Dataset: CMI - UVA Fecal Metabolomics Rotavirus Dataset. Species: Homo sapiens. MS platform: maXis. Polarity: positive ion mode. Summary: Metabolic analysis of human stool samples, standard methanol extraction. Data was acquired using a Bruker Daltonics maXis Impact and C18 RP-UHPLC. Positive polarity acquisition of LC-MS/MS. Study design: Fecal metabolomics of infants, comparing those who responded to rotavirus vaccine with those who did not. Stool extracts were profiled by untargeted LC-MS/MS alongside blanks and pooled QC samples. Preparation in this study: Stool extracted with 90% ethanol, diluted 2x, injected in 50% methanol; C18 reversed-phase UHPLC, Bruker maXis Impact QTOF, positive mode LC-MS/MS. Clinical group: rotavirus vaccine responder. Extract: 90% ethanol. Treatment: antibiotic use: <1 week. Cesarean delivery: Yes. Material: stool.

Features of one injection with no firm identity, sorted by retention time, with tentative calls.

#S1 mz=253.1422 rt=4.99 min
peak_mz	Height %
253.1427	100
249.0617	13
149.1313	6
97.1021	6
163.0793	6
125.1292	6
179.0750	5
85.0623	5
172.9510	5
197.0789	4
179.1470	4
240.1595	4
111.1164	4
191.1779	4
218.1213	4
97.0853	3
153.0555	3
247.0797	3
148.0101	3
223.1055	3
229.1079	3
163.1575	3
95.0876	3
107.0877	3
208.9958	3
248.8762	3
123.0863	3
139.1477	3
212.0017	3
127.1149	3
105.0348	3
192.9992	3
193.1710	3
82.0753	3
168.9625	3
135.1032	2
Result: Best ion formula, uncertain: C12H22NaO4+. This scan alone may not settle the call.

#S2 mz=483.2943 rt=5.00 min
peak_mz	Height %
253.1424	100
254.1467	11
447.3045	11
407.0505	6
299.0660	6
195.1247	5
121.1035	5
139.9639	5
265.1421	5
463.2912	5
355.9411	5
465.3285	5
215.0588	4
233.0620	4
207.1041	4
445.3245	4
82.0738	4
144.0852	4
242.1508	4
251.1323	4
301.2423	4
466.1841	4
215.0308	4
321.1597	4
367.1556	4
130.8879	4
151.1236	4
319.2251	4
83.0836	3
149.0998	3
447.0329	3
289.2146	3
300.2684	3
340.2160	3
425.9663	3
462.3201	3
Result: [2M+Na]+ of C12H22O4; best candidate, uncertain: Dibutyl succinate, CCCCOC(=O)CCC(=O)OCCCC. This ion alone may not settle the call.
Assigned peaks: 265.1421 C13H22NaO4+; 253.1424 C12H22NaO4+

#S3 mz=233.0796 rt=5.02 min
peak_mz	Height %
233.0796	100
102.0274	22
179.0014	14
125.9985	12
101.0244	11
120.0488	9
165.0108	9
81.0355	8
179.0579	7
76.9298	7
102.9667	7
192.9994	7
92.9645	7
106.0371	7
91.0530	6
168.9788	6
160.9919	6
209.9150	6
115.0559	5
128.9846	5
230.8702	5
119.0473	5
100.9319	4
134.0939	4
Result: Best ion formula, uncertain: C11H14NaO4+. This scan alone may not settle the call.

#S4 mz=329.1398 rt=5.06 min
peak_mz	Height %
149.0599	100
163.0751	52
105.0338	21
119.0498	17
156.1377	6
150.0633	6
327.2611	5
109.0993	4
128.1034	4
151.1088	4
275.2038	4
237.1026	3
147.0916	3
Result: [M+H]+ of C19H20O5; best candidate, uncertain: 2-(2-benzoyloxyethoxy)ethyl 4-methylbenzoate, Cc1ccc(C(=O)OCCOCCOC(=O)c2ccccc2)cc1. Likely class: Benzene and substituted derivatives.
Chance of each structure for C19H20O5 [M+H]+: 2-(2-benzoyloxyethoxy)ethyl 4-methylbenzoate, Cc1ccc(C(=O)OCCOCCOC(=O)c2ccccc2)cc1: 0.57; other: 0.43
Assigned peaks: 163.0751 C10H11O2+; 149.0599 C9H9O2+; 119.0498 C8H7O+; 105.0338 C7H5O+

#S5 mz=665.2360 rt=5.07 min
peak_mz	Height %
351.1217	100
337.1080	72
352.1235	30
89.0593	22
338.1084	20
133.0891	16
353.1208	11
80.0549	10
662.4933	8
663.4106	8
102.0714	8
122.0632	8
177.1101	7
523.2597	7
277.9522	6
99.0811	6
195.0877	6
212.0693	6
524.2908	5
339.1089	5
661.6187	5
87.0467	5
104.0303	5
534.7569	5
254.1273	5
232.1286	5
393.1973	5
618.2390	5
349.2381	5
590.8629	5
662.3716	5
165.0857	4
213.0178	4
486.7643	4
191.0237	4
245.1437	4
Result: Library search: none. No formula scored well. Low-mass fragments fit 99.0811 C6H11O+, 89.0593 C4H9O2+. Commonly read as 89.0593 (polyethylene glycol unit), though other structures fit.

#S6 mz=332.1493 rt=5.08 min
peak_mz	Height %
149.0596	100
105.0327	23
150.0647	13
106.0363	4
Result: C18H18O5, seen as [M+NH4]+; assigned to Diethylene glycol dibenzoate, O=C(OCCOCCOC(=O)c1ccccc1)c1ccccc1. Likely class: Benzene and substituted derivatives. This scan alone may not settle the call.
Chance of each structure for C18H18O5 [M+NH4]+: Diethylene glycol dibenzoate, O=C(OCCOCCOC(=O)c1ccccc1)c1ccccc1: 0.91; other: 0.09
Assigned peaks: 149.0596 C9H9O2+; 105.0327 C7H5O+ benzoyl

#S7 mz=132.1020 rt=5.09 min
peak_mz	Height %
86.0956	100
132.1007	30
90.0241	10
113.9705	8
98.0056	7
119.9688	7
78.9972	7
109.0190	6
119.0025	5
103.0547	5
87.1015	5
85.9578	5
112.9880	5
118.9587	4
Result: Composition C6H14NO2+; not identified further.

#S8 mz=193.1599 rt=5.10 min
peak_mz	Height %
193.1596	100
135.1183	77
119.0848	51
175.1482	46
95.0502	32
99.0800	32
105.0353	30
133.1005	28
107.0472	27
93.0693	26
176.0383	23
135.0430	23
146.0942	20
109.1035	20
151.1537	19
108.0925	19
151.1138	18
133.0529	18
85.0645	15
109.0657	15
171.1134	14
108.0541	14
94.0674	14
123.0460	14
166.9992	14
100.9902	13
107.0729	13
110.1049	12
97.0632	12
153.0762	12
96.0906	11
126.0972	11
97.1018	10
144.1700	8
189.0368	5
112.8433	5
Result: Composition C13H21O+; not identified further. This scan alone may not settle the call.

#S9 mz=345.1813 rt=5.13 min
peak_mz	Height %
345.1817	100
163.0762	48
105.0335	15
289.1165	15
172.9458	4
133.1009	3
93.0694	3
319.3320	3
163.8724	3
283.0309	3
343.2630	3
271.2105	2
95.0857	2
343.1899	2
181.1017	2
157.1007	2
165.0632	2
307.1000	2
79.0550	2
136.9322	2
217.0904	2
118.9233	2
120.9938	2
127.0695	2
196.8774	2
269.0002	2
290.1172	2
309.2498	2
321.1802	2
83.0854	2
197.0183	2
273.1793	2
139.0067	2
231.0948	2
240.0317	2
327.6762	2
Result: Best ion formula, uncertain: C19H25N2O4+.
Assigned peaks: 345.1817 C19H25N2O4+ precursor; 181.1017 C14H13+; 163.0762 C10H11O2+; 157.1007 C12H13+; 133.1009 C10H13+; 105.0335 C7H5O+; 95.0857 C7H11+; 93.0694 C7H9+; 79.0550 C6H7+

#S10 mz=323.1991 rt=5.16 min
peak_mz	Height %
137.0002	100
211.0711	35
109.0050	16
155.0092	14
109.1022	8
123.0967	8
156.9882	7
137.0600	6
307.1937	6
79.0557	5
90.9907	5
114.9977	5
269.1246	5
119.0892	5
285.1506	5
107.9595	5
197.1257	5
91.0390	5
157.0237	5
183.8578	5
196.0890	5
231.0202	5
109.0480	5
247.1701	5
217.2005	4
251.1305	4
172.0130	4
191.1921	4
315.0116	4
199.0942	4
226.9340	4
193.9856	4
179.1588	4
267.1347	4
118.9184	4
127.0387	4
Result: Best ion formula, uncertain: C15H32O5P+.
Chance of each structure for C15H31O5P [M+H]+: (1-dodecoxy-1-oxopropan-2-yl)phosphonic acid, CCCCCCCCCCCCOC(=O)C(C)P(=O)(O)O: 0.14; [1-oxo-1-(5-propylnonan-5-yloxy)propan-2-yl]phosphonic acid, CCCCC(CCC)(CCCC)OC(=O)C(C)P(=O)(O)O: 0.06; butyl 3-[bis[(2-methylpropan-2-yl)oxy]phosphoryl]propanoate, CCCCOC(=O)CCP(=O)(OC(C)(C)C)OC(C)(C)C: 0.06; (3-dodecoxy-3-oxopropyl)phosphonic acid, CCCCCCCCCCCCOC(=O)CCP(=O)(O)O: 0.05; other: 0.69
Assigned peaks: 137.0600 C8H9O2+; 137.0002 C3H6O4P+; 109.1022 C8H13+; 109.0050 C2H6O3P+

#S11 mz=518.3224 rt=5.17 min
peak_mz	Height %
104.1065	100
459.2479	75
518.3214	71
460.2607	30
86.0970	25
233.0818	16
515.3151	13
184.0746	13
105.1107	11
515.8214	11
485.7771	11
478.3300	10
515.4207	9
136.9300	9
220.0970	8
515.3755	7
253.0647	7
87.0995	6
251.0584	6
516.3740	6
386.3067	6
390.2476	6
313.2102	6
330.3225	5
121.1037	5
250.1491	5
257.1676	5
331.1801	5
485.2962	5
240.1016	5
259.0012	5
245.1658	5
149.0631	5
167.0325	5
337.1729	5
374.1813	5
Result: Probably LPC 16:0, C24H50NO7P, as [M+Na]+.
Assigned peaks: 518.3214 C24H50NNaO7P+ precursor; 478.3300 C24H49NO6P+ (HNaO lost); 459.2479 C21H41NaO7P+ (C3H9N lost); 220.0970 C12H14NO3+; 184.0746 C5H15NO4P+; 104.1065 C5H14NO+; 86.0970 C5H12N+

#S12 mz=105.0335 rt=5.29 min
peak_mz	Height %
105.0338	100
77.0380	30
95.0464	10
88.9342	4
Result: Ion C7H5O+, likely [M+H]+ of C7H4O; structure open.
Assigned peaks: 105.0338 C7H5O+ precursor; 77.0380 C6H5+ (CO lost)

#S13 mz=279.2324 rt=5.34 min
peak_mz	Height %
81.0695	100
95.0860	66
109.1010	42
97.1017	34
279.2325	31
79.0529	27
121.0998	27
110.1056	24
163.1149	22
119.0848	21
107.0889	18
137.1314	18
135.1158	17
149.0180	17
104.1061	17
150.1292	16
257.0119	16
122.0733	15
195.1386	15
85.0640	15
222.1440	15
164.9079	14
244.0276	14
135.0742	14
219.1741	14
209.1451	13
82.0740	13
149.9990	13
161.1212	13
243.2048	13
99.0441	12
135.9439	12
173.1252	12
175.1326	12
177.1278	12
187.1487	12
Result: Composition C18H31O2+; not identified further.

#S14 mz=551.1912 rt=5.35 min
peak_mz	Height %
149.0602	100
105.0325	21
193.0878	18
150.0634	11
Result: Best ion formula, uncertain: C30H31O10+. This scan alone may not settle the call.
Assigned peaks: 149.0602 C9H9O2+

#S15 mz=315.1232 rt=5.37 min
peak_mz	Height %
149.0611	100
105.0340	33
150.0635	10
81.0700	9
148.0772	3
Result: Best ion formula, uncertain: C18H19O5+. This scan alone may not settle the call.

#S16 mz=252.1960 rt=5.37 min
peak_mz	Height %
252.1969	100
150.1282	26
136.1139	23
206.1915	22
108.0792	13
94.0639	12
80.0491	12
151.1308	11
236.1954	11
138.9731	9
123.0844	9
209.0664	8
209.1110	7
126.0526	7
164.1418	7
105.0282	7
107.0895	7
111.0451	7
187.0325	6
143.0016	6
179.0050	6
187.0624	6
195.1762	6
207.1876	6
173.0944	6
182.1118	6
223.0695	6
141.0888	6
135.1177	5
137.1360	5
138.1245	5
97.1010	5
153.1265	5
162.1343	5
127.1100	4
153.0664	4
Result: Composition C15H26NO2+; not identified further.
